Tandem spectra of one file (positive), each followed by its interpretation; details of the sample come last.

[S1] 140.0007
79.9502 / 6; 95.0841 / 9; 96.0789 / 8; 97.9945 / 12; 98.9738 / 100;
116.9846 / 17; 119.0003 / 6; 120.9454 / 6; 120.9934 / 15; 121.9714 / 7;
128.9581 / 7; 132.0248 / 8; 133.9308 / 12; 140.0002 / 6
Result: Ion formula probably C2H6NO4S+. This scan alone may not settle the call. (p = 0.76). RT = 231 s.
Annotated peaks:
- 98.9738 H3O4S+
- 140.0002 precursor

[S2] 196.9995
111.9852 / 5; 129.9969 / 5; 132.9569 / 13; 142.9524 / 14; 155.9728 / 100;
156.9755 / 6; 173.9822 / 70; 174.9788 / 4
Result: Reads as inorganic or metal-containing ion. (p = 0.80). RT = 200 s

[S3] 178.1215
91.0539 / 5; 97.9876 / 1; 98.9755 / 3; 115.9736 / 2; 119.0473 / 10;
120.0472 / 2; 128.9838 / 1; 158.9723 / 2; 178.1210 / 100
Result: Ion formula C11H16NO+; adduct and structure open. This scan alone may not settle the call. RT = 185 s

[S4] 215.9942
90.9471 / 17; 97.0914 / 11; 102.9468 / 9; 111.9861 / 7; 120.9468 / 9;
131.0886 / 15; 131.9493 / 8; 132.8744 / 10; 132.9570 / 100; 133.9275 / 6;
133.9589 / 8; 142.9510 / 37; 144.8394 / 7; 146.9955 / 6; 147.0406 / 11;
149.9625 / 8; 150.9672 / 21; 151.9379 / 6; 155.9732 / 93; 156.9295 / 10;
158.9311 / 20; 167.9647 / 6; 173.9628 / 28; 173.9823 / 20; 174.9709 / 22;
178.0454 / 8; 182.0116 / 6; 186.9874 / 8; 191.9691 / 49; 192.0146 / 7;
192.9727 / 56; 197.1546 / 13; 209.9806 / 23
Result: Reads as inorganic or metal-containing ion. (p = 0.80). RT = 189 s

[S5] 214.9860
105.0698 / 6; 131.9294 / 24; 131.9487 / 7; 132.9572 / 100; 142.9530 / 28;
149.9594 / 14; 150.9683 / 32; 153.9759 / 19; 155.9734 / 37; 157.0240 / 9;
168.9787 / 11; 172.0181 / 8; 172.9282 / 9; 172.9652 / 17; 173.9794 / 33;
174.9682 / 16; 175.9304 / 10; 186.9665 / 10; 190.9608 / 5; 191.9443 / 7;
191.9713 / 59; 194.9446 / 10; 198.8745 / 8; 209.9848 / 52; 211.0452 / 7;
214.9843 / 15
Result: Reads as inorganic or metal-containing ion. (p = 0.80). RT = 188 s

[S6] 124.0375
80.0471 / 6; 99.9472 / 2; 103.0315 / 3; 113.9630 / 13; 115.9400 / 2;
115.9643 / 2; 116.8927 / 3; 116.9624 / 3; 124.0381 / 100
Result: Reads as inorganic or metal-containing ion. This scan alone may not settle the call. (p = 0.77). RT = 227 s

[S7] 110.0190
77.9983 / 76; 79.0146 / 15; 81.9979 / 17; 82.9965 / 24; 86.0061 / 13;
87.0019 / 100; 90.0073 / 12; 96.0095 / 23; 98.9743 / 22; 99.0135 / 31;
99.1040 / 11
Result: Likely magnesium adduct ion: MgC2H7O2Na+. This scan alone may not settle the call. (p = 0.80). RT = 234 s

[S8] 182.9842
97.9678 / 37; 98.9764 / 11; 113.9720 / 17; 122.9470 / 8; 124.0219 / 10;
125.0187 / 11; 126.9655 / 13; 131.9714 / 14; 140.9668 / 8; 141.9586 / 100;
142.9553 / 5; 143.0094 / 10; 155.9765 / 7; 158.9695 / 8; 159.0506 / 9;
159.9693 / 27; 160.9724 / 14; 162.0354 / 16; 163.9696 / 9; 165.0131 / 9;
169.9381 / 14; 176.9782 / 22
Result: Reads as inorganic or metal-containing ion. This scan alone may not settle the call. (p = 0.78). RT = 207 s

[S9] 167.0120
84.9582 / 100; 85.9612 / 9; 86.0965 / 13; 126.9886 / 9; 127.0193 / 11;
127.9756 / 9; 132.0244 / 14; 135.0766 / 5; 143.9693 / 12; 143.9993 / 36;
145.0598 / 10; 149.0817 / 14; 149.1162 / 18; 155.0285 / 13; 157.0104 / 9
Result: Unassigned. RT = 224 s

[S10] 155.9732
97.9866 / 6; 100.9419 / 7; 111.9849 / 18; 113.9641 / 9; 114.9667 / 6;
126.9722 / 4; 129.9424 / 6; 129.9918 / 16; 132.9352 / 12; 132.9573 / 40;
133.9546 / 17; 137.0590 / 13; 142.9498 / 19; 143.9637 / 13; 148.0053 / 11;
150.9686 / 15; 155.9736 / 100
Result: Reads as inorganic or metal-containing ion. (p = 0.80). RT = 251 s

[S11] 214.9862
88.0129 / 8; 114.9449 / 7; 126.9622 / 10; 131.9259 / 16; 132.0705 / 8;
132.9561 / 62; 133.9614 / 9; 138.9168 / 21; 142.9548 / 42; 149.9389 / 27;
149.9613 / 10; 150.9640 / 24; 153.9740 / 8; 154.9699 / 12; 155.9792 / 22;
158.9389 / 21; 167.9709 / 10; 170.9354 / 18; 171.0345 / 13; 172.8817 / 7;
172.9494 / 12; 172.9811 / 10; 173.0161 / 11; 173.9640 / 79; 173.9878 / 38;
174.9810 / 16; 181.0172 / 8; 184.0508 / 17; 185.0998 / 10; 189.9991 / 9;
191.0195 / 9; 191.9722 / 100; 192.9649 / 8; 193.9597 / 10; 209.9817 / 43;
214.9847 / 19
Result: Reads as inorganic or metal-containing ion. (p = 0.80). RT = 221 s

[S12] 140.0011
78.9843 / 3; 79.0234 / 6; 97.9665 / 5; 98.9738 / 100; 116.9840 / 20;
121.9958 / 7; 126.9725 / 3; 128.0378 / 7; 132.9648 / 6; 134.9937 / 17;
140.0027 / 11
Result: Reads as inorganic or metal-containing ion. (p = 0.80). RT = 199 s

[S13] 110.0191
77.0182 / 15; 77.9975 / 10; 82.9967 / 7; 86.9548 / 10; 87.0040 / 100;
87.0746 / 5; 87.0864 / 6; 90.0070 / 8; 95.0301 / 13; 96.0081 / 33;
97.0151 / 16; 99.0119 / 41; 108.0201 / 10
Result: Likely magnesium adduct ion: MgC2H7O2Na+. (p = 0.81). RT = 208 s

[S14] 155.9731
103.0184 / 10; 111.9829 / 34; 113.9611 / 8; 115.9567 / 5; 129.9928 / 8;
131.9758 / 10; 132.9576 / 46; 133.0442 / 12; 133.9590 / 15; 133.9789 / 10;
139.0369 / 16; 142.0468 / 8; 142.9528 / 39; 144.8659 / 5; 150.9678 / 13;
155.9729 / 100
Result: Reads as inorganic or metal-containing ion. (p = 0.80). RT = 216 s

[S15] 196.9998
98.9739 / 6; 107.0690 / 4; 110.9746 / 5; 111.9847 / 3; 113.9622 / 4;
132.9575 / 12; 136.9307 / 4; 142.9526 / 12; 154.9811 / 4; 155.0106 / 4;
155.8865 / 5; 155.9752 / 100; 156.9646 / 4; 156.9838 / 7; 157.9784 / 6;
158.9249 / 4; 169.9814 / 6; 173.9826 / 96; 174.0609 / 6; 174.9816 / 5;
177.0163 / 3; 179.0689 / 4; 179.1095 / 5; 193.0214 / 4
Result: Reads as inorganic or metal-containing ion. (p = 0.80). RT = 239 s

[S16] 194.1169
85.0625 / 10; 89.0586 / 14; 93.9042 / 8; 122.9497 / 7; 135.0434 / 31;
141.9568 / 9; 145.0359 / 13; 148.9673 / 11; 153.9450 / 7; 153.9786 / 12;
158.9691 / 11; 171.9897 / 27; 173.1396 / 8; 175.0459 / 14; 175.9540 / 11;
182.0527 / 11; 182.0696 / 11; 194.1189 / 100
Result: Precursor loses C3H9N to 135.0434. RT = 224 s

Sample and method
Species: Mus musculus
MS platform: maXis
Health: autism spectrum disorder model
Study: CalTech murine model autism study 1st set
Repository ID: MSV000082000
